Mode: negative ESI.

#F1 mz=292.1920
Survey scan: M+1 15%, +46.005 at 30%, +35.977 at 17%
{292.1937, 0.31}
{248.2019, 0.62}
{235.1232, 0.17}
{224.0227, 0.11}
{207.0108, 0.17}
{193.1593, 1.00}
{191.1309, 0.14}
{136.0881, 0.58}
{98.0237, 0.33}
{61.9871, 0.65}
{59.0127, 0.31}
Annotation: Neutral losses: CO2 to 248.2019. Eluted at 12.3 min. Energy setting: 40.

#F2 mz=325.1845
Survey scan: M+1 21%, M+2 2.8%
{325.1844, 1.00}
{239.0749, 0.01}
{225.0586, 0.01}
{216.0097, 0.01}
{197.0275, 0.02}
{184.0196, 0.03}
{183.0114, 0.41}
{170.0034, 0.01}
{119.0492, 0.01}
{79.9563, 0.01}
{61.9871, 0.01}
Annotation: Tentatively 4-dodecan-6-ylbenzenesulfonic acid, CCCCCCC(CCCCC)c1ccc(S(=O)(=O)O)cc1 or a related isomer (C18H30O3S, [M-H]-). Class: Benzene and substituted derivatives. Estimated probability 0.52. Eluted at 12.3 min. Energy setting: 40.
Peak assignments: 183.0114 C8H7O3S- (loss of C10H22); 197.0275 C9H9O3S- (loss of C9H20); 325.1844 C18H29O3S- precursor
Candidates for C18H30O3S [M-H]-, with the chance of each: 4-dodecan-3-ylbenzenesulfonic acid, CCCCCCCCCC(CC)c1ccc(S(=O)(=O)O)cc1: 0.30; 4-dodecan-2-ylbenzenesulfonic acid, CCCCCCCCCCC(C)c1ccc(S(=O)(=O)O)cc1: 0.09; 4-dodecan-6-ylbenzenesulfonic acid, CCCCCCC(CCCCC)c1ccc(S(=O)(=O)O)cc1: 0.03; 4-(4,6,8-trimethylnonan-3-yl)benzenesulfonic acid, CCC(c1ccc(S(=O)(=O)O)cc1)C(C)CC(C)CC(C)C: 0.03; none of these: 0.55

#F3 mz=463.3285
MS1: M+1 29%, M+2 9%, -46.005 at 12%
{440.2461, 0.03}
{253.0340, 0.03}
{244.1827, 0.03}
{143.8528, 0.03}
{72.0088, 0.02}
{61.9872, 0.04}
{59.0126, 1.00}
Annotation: Ion formula probably C24H47O8-. A better scan would help confirm this. Eluted at 12.3 min. Energy setting: 40.

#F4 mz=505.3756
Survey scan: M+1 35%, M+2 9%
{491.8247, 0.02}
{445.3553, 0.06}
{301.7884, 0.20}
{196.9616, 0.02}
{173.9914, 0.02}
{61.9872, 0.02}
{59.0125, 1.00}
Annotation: Tentative formulas, best first: C28H49N4O4- (score 0.28, explains 54%). Eluted at 12.4 min. Energy setting: 40.

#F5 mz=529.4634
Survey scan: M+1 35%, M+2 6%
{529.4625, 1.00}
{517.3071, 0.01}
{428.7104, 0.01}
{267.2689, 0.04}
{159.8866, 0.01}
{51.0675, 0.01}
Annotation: Ion formula probably C35H61O3-. Eluted at 12.4 min. Energy setting: 40.

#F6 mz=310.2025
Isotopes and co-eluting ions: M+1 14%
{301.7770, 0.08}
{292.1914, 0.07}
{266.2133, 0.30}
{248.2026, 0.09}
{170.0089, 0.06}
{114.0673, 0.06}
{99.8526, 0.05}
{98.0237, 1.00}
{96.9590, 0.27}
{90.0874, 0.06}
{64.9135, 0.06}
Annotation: Neutral losses: CO2 to 266.2133. Eluted at 12.3 min. Energy setting: 40.

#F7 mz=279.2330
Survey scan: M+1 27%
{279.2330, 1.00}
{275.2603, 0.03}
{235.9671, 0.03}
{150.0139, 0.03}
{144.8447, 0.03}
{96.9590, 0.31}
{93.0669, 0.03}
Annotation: Ion formula probably C18H31O2-. Eluted at 12.4 min. Energy setting: 40.

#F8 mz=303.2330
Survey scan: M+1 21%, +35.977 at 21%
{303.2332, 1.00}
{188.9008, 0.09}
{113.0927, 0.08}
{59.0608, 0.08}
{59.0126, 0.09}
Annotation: Ion formula probably C20H31O2-. Eluted at 12.3 min. Energy setting: 40.

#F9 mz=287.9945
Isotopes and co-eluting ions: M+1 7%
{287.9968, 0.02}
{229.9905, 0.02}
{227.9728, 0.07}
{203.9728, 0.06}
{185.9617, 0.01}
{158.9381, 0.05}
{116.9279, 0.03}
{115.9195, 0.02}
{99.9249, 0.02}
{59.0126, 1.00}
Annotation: Tentative formulas, best first: C8H8N3O5P2- (score 0.47, explains 68%). Eluted at 12.4 min. Energy setting: 40.

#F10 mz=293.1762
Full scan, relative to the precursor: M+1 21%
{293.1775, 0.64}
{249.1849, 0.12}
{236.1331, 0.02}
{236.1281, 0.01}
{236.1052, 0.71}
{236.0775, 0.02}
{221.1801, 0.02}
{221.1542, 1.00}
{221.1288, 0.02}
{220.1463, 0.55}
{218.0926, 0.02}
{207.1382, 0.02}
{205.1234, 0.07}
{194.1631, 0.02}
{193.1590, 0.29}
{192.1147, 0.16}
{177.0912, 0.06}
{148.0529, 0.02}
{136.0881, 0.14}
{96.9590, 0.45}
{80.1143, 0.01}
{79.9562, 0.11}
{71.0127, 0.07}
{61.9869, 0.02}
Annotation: Tentative formulas, best first: C17H25O4- (score 0.90, explains 42%). Assuming C17H25O4-: fragment formulas: 221.1542 C14H21O2-, 205.1234 C13H17O2-, 193.1590 C13H21O-, 177.0912 C11H13O2-. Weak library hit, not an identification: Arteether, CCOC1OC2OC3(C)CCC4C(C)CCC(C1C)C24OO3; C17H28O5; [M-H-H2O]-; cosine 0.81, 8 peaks. Eluted at 12.3 min. Energy setting: 40.

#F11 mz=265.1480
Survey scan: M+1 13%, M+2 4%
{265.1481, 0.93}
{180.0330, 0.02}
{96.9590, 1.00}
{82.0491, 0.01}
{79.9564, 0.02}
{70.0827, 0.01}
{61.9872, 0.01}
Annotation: Ion formula C12H25O4S-; adduct and structure open. A better scan would help confirm this. Eluted at 12.3 min. Energy setting: 40.

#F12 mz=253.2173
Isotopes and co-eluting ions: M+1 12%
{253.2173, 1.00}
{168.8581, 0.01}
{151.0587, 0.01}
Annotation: Ion formula C16H29O2-; adduct and structure open. A better scan would help confirm this. Eluted at 12.3 min. Energy setting: 40.

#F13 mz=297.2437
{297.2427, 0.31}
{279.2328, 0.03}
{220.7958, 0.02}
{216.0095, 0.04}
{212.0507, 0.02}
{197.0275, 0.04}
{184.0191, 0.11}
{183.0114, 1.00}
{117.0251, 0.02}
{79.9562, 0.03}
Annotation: Likely formula C18H34O3 ([M-H]-, ion C18H33O3-). The spectrum may be mixed. Eluted at 12.3 min. Energy setting: 40.

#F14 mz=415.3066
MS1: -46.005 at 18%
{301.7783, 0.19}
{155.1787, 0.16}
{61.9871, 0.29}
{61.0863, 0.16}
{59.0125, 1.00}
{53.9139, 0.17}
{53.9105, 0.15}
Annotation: Ion formula probably C23H43O6-. A better scan would help confirm this. Some main peaks are unassigned, so the spectrum may be mixed. Eluted at 12.3 min. Energy setting: 40.

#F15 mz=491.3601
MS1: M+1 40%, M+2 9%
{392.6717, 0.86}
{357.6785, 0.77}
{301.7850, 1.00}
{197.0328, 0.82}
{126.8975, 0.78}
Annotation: Ion formula probably C26H51O8-. A better scan would help confirm this. Some main peaks are unassigned, so the spectrum may be mixed. Eluted at 12.4 min. Energy setting: 40.

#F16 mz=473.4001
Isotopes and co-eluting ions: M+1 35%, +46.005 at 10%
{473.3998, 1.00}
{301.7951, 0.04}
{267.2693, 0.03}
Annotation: Ion formula probably C31H53O3-. A better scan would help confirm this. Eluted at 12.3 min. Energy setting: 40.

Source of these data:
Mass spectrometer: Thermo Q Exactive HF hybrid Orbitrap
This injection: run type: blank
Project: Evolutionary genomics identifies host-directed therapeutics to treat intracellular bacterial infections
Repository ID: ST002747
